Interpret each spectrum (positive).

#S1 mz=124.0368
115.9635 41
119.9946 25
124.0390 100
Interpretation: Best ion formula, uncertain: C4H7NNaO2+. A better scan would help confirm this. Eluted at 7.1 min.

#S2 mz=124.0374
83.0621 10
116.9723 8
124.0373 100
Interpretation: Best ion formula, uncertain: C4H7NNaO2+. A better scan would help confirm this. Eluted at 7.2 min.

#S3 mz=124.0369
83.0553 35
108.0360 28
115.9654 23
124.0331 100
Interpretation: Best ion formula, uncertain: C4H7NNaO2+. A better scan would help confirm this. Eluted at 7.4 min.

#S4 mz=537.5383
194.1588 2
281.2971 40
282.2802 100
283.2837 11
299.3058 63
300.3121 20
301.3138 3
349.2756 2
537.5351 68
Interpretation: Tentatively N-[2-(hexadecanoylamino)ethyl]hexadecanamide, CCCCCCCCCCCCCCCC(=O)NCCNC(=O)CCCCCCCCCCCCCCC or a related isomer (C34H68N2O2, [M+H]+). Eluted at 7.4 min.
Annotated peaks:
  282.2802 C18H36NO+
  299.3058 C18H39N2O+
  537.5351 C34H69N2O2+ (precursor)
Chance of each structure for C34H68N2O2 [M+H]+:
  N-[2-(hexadecanoylamino)ethyl]hexadecanamide, CCCCCCCCCCCCCCCC(=O)NCCNC(=O)CCCCCCCCCCCCCCC 0.66
  none of these 0.34

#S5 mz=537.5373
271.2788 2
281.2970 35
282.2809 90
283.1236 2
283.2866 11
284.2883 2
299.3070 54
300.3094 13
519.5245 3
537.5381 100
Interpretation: Composition C34H69N2O2+; not identified further. A better scan would help confirm this. Eluted at 7.5 min.

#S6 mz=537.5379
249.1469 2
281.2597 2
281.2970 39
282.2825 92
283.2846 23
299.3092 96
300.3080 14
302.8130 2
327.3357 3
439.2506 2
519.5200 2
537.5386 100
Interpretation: Composition C34H69N2O2+; not identified further. A better scan would help confirm this. Much of the strong signal is not assigned to this ion. Eluted at 7.5 min.

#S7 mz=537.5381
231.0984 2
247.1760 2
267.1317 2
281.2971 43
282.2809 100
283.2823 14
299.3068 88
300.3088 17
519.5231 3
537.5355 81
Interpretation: Composition C34H69N2O2+; not identified further. A better scan would help confirm this. Eluted at 7.5 min.

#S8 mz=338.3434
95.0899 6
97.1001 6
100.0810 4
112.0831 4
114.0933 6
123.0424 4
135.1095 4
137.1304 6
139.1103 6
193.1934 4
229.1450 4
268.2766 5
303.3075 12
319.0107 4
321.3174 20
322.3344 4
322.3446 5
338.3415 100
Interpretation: Composition C22H44NO+; not identified further. A better scan would help confirm this. Eluted at 7.8 min.

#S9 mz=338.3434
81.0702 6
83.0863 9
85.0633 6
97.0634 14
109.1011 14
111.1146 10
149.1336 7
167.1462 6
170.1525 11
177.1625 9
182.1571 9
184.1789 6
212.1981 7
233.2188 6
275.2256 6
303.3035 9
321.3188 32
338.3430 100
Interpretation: Best ion formula, uncertain: C22H44NO+. Eluted at 7.8 min.

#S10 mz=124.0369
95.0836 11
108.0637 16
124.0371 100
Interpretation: Best ion formula, uncertain: C4H7NNaO2+. A better scan would help confirm this. Eluted at 7.8 min.

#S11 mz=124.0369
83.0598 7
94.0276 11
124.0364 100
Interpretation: Best ion formula, uncertain: C4H7NNaO2+. A better scan would help confirm this. Eluted at 7.9 min.

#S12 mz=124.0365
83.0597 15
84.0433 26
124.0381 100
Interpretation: Ion C4H7NNaO2+, likely [M+Na]+ of C4H7NO2; structure open. A better scan would help confirm this. Eluted at 7.9 min.
Annotated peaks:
  84.0433 C4H6NO+ (HNaO lost)
  124.0381 C4H7NNaO2+ (precursor)

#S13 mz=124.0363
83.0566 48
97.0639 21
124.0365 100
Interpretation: Best ion formula, uncertain: C4H7NNaO2+. A better scan would help confirm this. Eluted at 7.9 min.

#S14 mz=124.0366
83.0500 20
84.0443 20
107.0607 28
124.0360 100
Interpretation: Best ion formula, uncertain: C4H7NNaO2+. A better scan would help confirm this. Eluted at 7.9 min.

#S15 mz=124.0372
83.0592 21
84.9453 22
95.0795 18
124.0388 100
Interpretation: Best ion formula, uncertain: C4H7NNaO2+. A better scan would help confirm this. Eluted at 8.0 min.

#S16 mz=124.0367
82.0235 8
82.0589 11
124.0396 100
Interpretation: Best ion formula, uncertain: C4H7NNaO2+. A better scan would help confirm this. Eluted at 8.0 min.

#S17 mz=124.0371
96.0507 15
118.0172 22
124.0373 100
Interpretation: Best ion formula, uncertain: C4H7NNaO2+. A better scan would help confirm this. Eluted at 8.0 min.

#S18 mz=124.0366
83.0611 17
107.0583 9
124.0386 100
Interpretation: Best ion formula, uncertain: C4H7NNaO2+. A better scan would help confirm this. Eluted at 8.0 min.

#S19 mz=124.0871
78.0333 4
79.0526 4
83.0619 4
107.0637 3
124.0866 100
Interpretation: Composition C6H10N3+; not identified further. A better scan would help confirm this. Eluted at 8.1 min.

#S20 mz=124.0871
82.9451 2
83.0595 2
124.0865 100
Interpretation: Best ion formula, uncertain: C6H10N3+. Eluted at 8.3 min.

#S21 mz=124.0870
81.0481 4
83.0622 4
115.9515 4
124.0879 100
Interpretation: Composition C6H10N3+; not identified further. Eluted at 8.5 min.

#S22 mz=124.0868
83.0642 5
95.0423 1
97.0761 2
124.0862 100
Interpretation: Composition C6H10N3+; not identified further. Eluted at 8.6 min.

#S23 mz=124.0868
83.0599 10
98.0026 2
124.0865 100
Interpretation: Composition C6H10N3+; not identified further. A better scan would help confirm this. Eluted at 8.6 min.
Annotated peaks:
  83.0599 C4H7N2+ (C2H3N lost)
  124.0865 C6H10N3+ (precursor)

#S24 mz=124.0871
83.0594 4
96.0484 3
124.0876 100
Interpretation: Composition C6H10N3+; not identified further. A better scan would help confirm this. Eluted at 8.7 min.
Annotated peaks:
  83.0594 C4H7N2+ (C2H3N lost)
  124.0876 C6H10N3+ (precursor)

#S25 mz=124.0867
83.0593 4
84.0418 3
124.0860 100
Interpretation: Composition C6H10N3+; not identified further. A better scan would help confirm this. Eluted at 8.8 min.
Annotated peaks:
  83.0593 C4H7N2+ (C2H3N lost)
  124.0860 C6H10N3+ (precursor)
